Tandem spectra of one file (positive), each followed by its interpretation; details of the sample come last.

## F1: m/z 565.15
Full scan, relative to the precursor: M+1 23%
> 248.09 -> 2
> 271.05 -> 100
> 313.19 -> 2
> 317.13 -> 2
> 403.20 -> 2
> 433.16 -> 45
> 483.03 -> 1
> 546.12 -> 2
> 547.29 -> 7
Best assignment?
Tentative composition C26H29O14+. This spectrum alone may not be enough to confirm it. tR 3959 s. CE 35.

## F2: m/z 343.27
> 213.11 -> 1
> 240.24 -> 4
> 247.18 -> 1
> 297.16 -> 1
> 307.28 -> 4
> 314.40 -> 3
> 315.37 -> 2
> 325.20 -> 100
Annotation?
Tentative composition C20H39O2S+. This spectrum alone may not be enough to confirm it. tR 3953 s. CE 35.

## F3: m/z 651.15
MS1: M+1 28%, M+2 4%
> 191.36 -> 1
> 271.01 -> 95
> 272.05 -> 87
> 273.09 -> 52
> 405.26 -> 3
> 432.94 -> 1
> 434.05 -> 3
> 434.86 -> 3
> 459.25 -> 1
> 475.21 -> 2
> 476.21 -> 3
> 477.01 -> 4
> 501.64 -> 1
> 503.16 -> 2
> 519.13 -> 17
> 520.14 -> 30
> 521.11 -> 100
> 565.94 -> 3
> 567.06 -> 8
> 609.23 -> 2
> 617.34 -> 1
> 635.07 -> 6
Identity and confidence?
Ion C29H31O17+, likely [M+H]+ of C29H30O17; structure open. A better scan would help confirm this. tR 3976 s. CE 35.

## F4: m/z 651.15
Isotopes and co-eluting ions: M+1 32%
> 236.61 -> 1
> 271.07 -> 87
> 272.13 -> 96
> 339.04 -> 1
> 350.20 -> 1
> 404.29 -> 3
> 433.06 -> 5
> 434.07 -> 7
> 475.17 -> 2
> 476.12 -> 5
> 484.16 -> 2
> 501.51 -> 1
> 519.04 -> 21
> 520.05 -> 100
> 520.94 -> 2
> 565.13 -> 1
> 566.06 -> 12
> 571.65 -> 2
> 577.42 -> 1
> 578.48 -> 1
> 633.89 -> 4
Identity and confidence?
Ion formula C29H31O17+; adduct and structure open. A better scan would help confirm this. tR 3963 s. CE 35.

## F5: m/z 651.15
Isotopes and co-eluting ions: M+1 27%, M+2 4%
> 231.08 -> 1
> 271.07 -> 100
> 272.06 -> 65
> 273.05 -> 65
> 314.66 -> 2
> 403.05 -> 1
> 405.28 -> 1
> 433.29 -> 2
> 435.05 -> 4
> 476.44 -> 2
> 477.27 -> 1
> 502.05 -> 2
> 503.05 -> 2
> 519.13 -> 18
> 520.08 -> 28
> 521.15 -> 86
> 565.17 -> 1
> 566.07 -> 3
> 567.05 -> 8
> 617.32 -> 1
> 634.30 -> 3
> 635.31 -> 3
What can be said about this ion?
Ion formula C29H31O17+; adduct and structure open. A better scan would help confirm this. tR 3979 s. CE 35.

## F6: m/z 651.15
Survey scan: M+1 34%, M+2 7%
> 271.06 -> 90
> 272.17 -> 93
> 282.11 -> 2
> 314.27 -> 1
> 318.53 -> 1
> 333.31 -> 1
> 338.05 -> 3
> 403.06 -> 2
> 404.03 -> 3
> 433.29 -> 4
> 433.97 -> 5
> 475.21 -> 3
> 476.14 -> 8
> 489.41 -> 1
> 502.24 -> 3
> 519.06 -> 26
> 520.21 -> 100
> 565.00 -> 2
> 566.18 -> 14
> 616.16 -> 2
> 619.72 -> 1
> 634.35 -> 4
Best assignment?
Ion formula C29H31O17+; adduct and structure open. A better scan would help confirm this. tR 3961 s. CE 35.

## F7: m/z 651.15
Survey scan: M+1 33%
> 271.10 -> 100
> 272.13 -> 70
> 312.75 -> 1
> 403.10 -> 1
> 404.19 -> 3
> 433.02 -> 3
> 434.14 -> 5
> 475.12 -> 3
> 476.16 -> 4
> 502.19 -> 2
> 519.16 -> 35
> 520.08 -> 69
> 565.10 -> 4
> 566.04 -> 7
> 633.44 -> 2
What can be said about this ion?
Ion formula C29H31O17+; adduct and structure open. A better scan would help confirm this. tR 3958 s. CE 35.

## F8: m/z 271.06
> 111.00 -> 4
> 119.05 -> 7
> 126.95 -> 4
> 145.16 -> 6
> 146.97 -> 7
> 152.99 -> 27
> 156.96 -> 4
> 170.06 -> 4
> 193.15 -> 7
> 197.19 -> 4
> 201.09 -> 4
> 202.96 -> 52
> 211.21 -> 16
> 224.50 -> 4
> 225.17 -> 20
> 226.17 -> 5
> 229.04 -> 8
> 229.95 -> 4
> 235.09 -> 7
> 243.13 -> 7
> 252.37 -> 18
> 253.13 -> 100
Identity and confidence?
Tentative composition C15H11O5+. A better scan would help confirm this. tR 3954 s. CE 35.

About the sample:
Listed for the study as a whole: Petroselinum crispum, blank sample
Acquired on: LTQ-FT (Thermo Fisher Scientific)
This injection: cultivar: Paramount; treatment: greenhouse grown, 15N labeled; organism: Petroselinum crispum; tissue: shoot
Project: LC-MS analysis of parsley
Repository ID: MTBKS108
